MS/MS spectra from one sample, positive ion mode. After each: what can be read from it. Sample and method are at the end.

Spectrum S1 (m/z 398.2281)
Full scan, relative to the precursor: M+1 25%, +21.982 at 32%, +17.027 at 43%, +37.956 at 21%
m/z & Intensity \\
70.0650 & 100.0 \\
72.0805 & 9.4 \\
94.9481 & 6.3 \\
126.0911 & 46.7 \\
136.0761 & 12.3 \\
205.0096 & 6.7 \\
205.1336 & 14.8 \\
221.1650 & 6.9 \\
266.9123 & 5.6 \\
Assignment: Ion formula probably C19H32N3O6+. Retention 91 s. CE 50.
Peaks:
  221.1650 = C13H21N2O+
  205.1336 = C12H17N2O+
  136.0761 = C8H10NO+
  126.0911 = C7H12NO+
  72.0805 = C4H10N+
  70.0650 = C4H8N+
Structure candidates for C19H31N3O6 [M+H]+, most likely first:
  CCCNC(=O)C1OC1C(=O)NC(C(=O)N1CCCC1C(=O)OC)C(C)CC (10%)
  none of these (90%)

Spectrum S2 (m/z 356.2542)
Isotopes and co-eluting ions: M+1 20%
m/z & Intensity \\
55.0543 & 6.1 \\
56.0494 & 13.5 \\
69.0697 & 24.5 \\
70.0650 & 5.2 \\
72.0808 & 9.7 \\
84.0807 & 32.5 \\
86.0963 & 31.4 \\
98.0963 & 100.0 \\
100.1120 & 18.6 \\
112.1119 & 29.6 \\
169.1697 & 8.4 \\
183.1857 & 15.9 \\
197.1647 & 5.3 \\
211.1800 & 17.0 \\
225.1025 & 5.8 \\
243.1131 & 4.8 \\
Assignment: Likely formula C18H33N3O4 ([M+H]+, ion C18H34N3O4+). Likely class: Carboxylic acids and derivatives. Retention 91 s. CE 50.
Peaks:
  211.1800 = C12H23N2O+
  197.1647 = C11H21N2O+
  183.1857 = C11H23N2+
  169.1697 = C10H21N2+
  112.1119 = C7H14N+
  100.1120 = C6H14N+
  98.0963 = C6H12N+
  86.0963 = C5H12N+
  84.0807 = C5H10N+
  72.0808 = C4H10N+
  70.0650 = C4H8N+
  69.0697 = C5H9+
  56.0494 = C3H6N+
  55.0543 = C4H7+

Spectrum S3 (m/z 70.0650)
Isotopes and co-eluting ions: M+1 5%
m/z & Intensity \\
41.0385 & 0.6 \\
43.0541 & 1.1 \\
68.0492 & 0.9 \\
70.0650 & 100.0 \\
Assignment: The ion is C4H8N+. Retention 92 s. CE 50.
Peaks:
  70.0650 = C4H8N+ (precursor)
  43.0541 = C3H7+ (loss of HCN)
  41.0385 = C3H5+ (loss of CH3N)

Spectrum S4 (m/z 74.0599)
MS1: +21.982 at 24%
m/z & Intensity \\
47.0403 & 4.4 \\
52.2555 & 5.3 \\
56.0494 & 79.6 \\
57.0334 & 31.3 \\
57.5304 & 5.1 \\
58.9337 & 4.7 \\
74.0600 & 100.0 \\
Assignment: Likely formula C3H7NO ([M+H]+, ion C3H8NO+). Retention 91 s. CE 50.
Peaks:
  74.0600 = C3H8NO+ (precursor)
  57.0334 = C3H5O+ (loss of NH3)
  56.0494 = C3H6N+ (loss of H2O)
Structure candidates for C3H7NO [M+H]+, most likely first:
  Propanamide, CCC(N)=O (35%)
  Aminoacetone, CC(=O)CN (14%)
  N-Methylacetamide, CNC(C)=O (11%)
  none of these (40%)

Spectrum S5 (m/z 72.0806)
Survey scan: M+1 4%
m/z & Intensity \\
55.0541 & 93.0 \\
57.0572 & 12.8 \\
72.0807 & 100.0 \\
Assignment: The ion is C4H10N+. May be an in-source fragment. Retention 92 s. CE 50.
Peaks:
  72.0807 = C4H10N+ (precursor)
  55.0541 = C4H7+ (loss of NH3)

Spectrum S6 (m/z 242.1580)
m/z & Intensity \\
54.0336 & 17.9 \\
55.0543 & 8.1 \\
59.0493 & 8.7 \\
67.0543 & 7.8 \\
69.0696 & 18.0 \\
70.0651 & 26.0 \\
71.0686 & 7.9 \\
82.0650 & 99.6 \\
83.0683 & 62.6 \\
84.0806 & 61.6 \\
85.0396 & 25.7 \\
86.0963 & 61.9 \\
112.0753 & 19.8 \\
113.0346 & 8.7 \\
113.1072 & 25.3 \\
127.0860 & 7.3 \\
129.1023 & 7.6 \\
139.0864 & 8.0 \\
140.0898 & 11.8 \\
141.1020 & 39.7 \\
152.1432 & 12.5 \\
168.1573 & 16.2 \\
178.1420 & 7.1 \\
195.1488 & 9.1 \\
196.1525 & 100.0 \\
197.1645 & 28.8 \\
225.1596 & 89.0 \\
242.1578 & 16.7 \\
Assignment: Ion formula probably C12H21N2O3+. The selected precursor is its M+1 isotope peak. The spectrum may be mixed. Retention 91 s. CE 50.

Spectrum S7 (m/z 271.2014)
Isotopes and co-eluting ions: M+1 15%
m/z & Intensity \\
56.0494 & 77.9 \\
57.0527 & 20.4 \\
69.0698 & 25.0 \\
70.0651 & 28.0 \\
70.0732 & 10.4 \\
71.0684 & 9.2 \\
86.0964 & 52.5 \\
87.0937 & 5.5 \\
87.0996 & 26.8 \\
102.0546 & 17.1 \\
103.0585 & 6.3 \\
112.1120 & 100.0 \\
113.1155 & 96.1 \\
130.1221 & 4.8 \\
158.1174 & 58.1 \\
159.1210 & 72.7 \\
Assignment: Ion formula probably C14H27N2O3+. Likely class: Carboxylic acids and derivatives. Retention 91 s. CE 50.
Peaks:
  158.1174 = C8H16NO2+
  130.1221 = C7H16NO+
  112.1120 = C7H14N+
  102.0546 = C4H8NO2+
  86.0964 = C5H12N+
  70.0651 = C4H8N+
  69.0698 = C5H9+
  56.0494 = C3H6N+

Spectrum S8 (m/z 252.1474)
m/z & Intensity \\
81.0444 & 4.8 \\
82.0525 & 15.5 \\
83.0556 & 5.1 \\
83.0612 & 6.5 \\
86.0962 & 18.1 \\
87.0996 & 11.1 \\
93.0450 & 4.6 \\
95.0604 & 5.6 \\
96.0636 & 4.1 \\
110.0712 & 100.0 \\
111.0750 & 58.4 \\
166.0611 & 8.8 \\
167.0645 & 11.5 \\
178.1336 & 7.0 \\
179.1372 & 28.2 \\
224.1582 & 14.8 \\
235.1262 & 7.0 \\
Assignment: Low-mass fragments fit 110.0712 C5H8N3+, 95.0604 C5H7N2+, 86.0962 C5H12N+. The spectrum may be mixed. Retention 92 s. CE 50.

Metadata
Species: Escherichia coli
Instrument: Thermo Orbitrap Exploris 240
Sample metadata: material: culture supernatant; dose: 4x MIC; strain: clinical isolate; time: 2 h
Data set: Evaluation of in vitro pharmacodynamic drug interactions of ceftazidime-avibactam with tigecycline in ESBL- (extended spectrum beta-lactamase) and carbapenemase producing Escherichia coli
